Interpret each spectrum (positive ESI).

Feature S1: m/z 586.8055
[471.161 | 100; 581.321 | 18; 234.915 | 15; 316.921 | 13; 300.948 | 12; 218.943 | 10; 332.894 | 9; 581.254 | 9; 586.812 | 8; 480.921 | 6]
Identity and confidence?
Likely inorganic or metal-containing ion. A better scan would help confirm this. (p = 0.78). Observed at 27 s.

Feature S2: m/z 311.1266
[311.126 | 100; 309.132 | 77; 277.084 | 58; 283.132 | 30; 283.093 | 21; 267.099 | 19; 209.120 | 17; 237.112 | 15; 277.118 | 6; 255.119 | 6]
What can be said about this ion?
Tentative composition C19H19O4+. This spectrum alone may not be enough to confirm it. Observed at 29 s.

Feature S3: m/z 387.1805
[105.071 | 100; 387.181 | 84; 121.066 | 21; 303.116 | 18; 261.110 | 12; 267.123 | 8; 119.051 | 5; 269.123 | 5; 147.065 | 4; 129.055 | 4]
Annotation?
C22H27O6+; most likely C22H26O6 as [M+H]+. No structure assigned. (p = 0.88). Observed at 31 s.
Annotated peaks: 387.181: C22H27O6+ (precursor); 267.123: C14H19O5+; 147.065: C6H11O4+; 121.066: C8H9O+; 105.071: C8H9+
Ranked candidates for C22H26O6 [M+H]+: Cc1ccc(C2OC3COC(c4ccc(C)cc4)OC3C(C(O)CO)O2)cc1 (51%); Cc1ccc(C2OCC(C3OC(c4ccc(C)cc4)OC3C(O)CO)O2)cc1 (5%); Cc1ccc(C2OCC(C(O)C(O)C3COC(c4ccc(C)cc4)O3)O2)cc1 (4%); not listed (40%)

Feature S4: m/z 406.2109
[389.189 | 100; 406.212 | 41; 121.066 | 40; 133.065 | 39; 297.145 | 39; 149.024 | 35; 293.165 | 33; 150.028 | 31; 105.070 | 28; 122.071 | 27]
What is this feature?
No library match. No formula scored well. Low-mass fragments fit 121.066 C8H9O+, 105.070 C8H9+. Observed at 34 s.

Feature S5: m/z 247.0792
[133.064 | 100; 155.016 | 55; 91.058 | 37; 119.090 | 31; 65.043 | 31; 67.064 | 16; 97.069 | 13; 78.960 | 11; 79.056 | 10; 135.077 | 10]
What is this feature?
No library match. Candidate ion formulas, none certain: C14H15O2S+ (47% of fragment height). If C14H15O2S+: fragments: 155.016 C7H7O2S+, 133.064 C9H9O+. Observed at 36 s.

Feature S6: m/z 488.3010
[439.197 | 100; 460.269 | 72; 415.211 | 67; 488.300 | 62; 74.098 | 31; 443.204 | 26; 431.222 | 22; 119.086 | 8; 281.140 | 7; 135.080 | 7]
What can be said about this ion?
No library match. No formula scored well. Neutral losses: C2H4 to 460.269. Low-mass fragments fit 119.086 C9H11+. Observed at 37 s.

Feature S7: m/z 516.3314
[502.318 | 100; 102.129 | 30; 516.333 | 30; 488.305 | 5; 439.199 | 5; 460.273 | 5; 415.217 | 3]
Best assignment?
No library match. Candidate ion formulas, none certain: C30H46NO6+ (57% of fragment height); C27H50NO6S+ (65% of fragment height). Observed at 38 s.

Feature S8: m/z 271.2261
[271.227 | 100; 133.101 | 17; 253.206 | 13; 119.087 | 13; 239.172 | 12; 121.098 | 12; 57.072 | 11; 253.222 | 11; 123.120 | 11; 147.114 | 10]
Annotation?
Tentative composition C16H31O3+. This spectrum alone may not be enough to confirm it. Observed at 41 s.

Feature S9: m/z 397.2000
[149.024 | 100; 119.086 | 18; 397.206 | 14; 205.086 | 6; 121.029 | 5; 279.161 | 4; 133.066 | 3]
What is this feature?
Tentative composition C24H29O5+. (p = 0.60). Observed at 47 s.
Annotated peaks: 397.206: C24H29O5+ (precursor); 279.161: C16H23O4+; 205.086: C12H13O3+; 149.024: C8H5O3+; 121.029: C7H5O2+; 119.086: C9H11+

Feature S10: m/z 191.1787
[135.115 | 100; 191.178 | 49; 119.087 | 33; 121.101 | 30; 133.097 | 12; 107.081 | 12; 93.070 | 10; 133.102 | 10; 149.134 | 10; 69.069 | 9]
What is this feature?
Tentative composition C14H23+. May be an in-source fragment. Some main peaks are unassigned, so the spectrum may be mixed. Observed at 49 s.

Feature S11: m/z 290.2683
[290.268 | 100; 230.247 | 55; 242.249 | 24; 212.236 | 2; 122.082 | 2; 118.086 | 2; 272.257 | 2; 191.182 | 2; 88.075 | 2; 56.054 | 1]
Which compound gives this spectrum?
Tentative composition C16H36NO3+. (p = 0.88). Observed at 49 s.
Annotated peaks: 290.268: C16H36NO3+ (precursor); 242.249: C15H32NO+; 230.247: C14H32NO+
Ranked candidates for C16H36NO3 [M]+: dodecyl-hydroxy-bis(2-hydroxyethyl)azanium, CCCCCCCCCCCC[N+](O)(CCO)CCO (7%); CCCCCCCCCCCC[N+](CO)(CO)CCO (in silico) (6%); not listed (87%)

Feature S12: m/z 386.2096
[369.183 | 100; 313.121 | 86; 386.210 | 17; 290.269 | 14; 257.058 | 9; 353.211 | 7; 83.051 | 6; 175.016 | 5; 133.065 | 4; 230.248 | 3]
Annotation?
Tentative composition C19H33NO5P+. (p = 0.57). Observed at 49 s.
Annotated peaks: 386.210: C19H33NO5P+ (precursor); 369.183: C19H30O5P+; 313.121: C15H22O5P+; 257.058: C11H14O5P+; 175.016: C6H8O4P+; 133.065: C9H9O+

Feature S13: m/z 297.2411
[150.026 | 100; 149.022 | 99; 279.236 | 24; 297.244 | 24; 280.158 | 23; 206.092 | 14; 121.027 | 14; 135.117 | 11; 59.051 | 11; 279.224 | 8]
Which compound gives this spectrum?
Tentative composition C18H33O3+. This spectrum alone may not be enough to confirm it. Some main peaks are unassigned, so the spectrum may be mixed. Observed at 51 s.

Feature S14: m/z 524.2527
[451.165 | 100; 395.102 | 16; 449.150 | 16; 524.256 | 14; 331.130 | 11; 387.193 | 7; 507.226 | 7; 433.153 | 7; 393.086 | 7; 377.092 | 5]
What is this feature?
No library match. No formula scored well. Observed at 53 s.

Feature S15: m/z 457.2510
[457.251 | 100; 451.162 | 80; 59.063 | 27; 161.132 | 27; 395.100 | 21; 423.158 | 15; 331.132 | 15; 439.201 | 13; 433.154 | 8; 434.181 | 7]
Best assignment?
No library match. No formula scored well. Observed at 56 s.

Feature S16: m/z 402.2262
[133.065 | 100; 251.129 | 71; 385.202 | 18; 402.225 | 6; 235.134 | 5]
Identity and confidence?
Tentative composition C23H32NO5+. (p = 0.67). Observed at 57 s.
Annotated peaks: 402.225: C23H32NO5+ (precursor); 385.202: C23H29O5+; 251.129: C14H19O4+; 235.134: C14H19O3+; 133.065: C9H9O+

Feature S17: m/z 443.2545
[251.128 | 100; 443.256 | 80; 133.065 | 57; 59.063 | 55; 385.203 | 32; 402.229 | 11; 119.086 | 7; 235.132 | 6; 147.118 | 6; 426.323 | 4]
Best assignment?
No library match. No formula scored well. Low-mass fragments fit 147.118 C11H15+, 119.086 C9H11+. Observed at 57 s.

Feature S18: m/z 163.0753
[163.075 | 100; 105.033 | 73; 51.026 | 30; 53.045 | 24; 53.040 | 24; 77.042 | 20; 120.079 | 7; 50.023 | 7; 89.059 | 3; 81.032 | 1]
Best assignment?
Tentative composition C10H11O2+. A better scan would help confirm this. Observed at 59 s.

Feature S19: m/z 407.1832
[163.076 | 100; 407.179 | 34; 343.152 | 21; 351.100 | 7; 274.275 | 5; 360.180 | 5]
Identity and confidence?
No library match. Candidate ion formulas, none certain: C18H32O8P+ (78% of fragment height). Observed at 59 s.

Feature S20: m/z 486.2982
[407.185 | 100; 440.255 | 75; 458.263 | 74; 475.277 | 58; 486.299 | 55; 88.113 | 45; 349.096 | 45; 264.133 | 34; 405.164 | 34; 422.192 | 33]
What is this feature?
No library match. No formula scored well. Low-mass fragments fit 88.113 C5H14N+. Observed at 60 s.

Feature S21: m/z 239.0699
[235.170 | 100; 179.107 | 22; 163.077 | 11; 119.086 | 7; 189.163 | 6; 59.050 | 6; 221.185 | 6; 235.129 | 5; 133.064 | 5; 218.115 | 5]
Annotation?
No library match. No formula scored well. Low-mass fragments fit 119.086 C9H11+, 59.050 C3H7O+. Observed at 62 s.

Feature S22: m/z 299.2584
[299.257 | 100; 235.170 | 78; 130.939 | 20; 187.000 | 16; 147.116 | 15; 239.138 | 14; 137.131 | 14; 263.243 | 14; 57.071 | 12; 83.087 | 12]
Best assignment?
Tentative composition C18H35O3+. Observed at 62 s.

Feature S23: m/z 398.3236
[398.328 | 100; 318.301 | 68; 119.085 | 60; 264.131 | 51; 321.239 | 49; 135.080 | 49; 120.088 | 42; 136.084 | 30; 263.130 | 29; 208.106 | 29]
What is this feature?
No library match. No formula scored well. Low-mass fragments fit 119.085 C9H11+. Observed at 63 s.

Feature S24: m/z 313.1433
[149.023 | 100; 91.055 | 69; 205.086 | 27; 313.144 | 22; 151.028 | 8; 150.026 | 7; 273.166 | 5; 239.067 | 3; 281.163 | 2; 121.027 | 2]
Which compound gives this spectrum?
Likely Benzyl butyl phthalate, CCCCOC(=O)c1ccccc1C(=O)OCc1ccccc1 or a close isomer (C19H20O4, [M+H]+). (p = 0.77). Observed at 65 s.
Annotated peaks: 313.144: C19H21O4+ (precursor); 205.086: C12H13O3+; 149.023: C8H5O3+; 91.055: C7H7+
Ranked candidates for C19H20O4 [M+H]+: Benzyl butyl phthalate, CCCCOC(=O)c1ccccc1C(=O)OCc1ccccc1 (19%); 1-O-butyl 2-O-(3-methylphenyl) benzene-1,2-dicarboxylate, CCCCOC(=O)c1ccccc1C(=O)Oc1cccc(C)c1 (6%); 1-O-butyl 2-O-(2-methylphenyl) benzene-1,2-dicarboxylate, CCCCOC(=O)c1ccccc1C(=O)Oc1ccccc1C (3%); not listed (72%)

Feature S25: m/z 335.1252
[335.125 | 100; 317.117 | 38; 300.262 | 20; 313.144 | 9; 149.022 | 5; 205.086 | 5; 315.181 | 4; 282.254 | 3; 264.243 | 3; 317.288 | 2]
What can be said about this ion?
Tentative composition C16H24KO5+. Another ion of the same compound would help confirm this. (p = 0.83). Observed at 65 s.
Annotated peaks: 335.125: C16H24KO5+ (precursor); 317.117: C16H22KO4+; 205.086: C12H13O3+

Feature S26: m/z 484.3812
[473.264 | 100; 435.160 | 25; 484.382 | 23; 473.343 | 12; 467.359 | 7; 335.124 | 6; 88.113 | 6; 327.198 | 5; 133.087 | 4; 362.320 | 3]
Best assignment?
Tentative composition C24H54NO8+. This spectrum alone may not be enough to confirm it. Some main peaks are unassigned, so the spectrum may be mixed. Observed at 66 s.

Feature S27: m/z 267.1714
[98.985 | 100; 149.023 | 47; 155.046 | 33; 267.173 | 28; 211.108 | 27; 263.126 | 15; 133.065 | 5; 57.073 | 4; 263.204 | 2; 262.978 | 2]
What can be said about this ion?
[M+H]+ of C12H27O4P, probably Tributyl phosphate, CCCCOP(=O)(OCCCC)OCCCC. A better scan would help confirm this. (p = 0.85). Observed at 67 s.
Annotated peaks: 267.173: C12H28O4P+ (precursor); 155.046: C4H12O4P+; 98.985: H4O4P+
Ranked candidates for C12H27O4P [M+H]+: Tributyl phosphate, CCCCOP(=O)(OCCCC)OCCCC (85%); not listed (15%)

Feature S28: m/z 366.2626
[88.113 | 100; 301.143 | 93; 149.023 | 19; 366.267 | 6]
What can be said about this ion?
Tentative composition C21H36NO4+. A better scan would help confirm this. Observed at 67 s.

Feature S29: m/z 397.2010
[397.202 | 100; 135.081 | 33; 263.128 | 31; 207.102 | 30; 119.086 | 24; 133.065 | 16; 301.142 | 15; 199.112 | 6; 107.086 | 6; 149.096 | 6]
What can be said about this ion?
Tentative composition C24H29O5+. (p = 0.58). Observed at 68 s.
Annotated peaks: 397.202: C24H29O5+ (precursor); 263.128: C15H19O4+; 207.102: C12H15O3+; 199.112: C14H15O+; 149.096: C10H13O+; 135.081: C9H11O+; 133.065: C9H9O+; 119.086: C9H11+; 107.086: C8H11+
Ranked candidates for C24H30O6 [M+H-H2O]+: Dimethyldibenzylidene sorbitol, Cc1ccc(C2OC3COC(c4ccc(C)c(C)c4)OC3C(C(O)CO)O2)cc1C (10%); Cc1cc(C)cc(C2OC3COC(c4cc(C)cc(C)c4)OC3C(C(O)CO)O2)c1 (3%); not listed (87%)

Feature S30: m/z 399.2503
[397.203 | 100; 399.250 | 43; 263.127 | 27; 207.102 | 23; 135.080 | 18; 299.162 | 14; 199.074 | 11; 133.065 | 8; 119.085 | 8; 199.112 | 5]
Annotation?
Tentative composition C18H40O7P+. A better scan would help confirm this. Observed at 68 s.

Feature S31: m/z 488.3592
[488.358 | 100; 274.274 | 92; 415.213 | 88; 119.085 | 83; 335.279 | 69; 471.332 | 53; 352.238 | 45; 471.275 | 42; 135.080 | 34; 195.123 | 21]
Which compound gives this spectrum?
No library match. No formula scored well. Neutral losses: NH3 to 471.332. Low-mass fragments fit 119.085 C9H11+. Observed at 70 s.

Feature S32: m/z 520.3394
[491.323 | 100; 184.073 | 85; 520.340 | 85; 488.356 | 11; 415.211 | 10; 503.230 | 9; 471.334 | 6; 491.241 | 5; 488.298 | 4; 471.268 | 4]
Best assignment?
The ion is C26H51NO7P+. Observed at 71 s.

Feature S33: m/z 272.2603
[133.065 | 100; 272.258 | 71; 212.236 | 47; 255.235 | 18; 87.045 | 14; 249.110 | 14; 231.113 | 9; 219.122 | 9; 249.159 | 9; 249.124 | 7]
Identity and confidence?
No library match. No formula scored well. Neutral losses: NH3 to 255.235. Low-mass fragments fit 87.045 C4H7O2+. Observed at 75 s.

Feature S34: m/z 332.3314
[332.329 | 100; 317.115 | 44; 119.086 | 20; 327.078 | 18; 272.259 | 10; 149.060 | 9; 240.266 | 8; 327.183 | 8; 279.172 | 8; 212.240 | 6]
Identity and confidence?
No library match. No formula scored well. Low-mass fragments fit 119.086 C9H11+. Observed at 75 s.

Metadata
Organism or sample type: Mus musculus
Method: QTOF positive mode
Time: 1 year old
Material: retinal tissue
Genotype: ABCA1/ABCG1 double knockout, macrophage specific (LysM Cre)
Sex: female
Study: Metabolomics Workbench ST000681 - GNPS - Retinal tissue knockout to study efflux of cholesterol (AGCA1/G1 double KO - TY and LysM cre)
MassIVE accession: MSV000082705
